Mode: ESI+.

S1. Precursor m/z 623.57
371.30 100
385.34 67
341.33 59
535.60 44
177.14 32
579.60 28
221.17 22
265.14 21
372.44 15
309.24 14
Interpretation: Ion formula probably C38H75N2O4+. RT 1126 s.

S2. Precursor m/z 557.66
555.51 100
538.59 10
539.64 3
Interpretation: Reads as inorganic or metal-containing ion. (p = 0.65). RT 636 s.

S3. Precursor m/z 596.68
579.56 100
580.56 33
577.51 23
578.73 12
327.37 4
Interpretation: Reads as inorganic or metal-containing ion. (p = 0.65). RT 891 s.

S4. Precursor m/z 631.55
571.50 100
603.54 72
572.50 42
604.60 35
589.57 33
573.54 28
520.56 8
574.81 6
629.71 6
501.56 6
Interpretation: Reads as inorganic or metal-containing ion. (p = 0.65). RT 256 s.

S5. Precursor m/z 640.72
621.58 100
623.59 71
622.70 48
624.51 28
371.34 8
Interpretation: Reads as inorganic or metal-containing ion. (p = 0.65). RT 1139 s.

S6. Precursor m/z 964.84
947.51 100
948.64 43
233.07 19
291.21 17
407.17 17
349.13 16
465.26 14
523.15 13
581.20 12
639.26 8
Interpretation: Ion formula probably C62H110NO6+. This scan alone may not settle the call. RT 345 s.

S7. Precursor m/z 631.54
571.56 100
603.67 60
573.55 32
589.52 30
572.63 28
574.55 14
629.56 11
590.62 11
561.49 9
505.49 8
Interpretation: Reads as inorganic or metal-containing ion. (p = 0.65). RT 258 s.

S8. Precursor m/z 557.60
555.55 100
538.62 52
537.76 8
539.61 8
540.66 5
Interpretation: Reads as inorganic or metal-containing ion. (p = 0.65). RT 629 s.

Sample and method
Species: Halalkaliarchaeum desulfuricum
Mass spectrometer: LTQ XL
This injection: setting: hypersaline lake isolate; material: archaeal biomass lipid extract
Dataset: Lipidome of archaea From Hypersaline Lakes2
Tags: amylolytic natronoarchaea, sulfur-respiring haloarchaea, hypersaline lakes, lipids, archaea
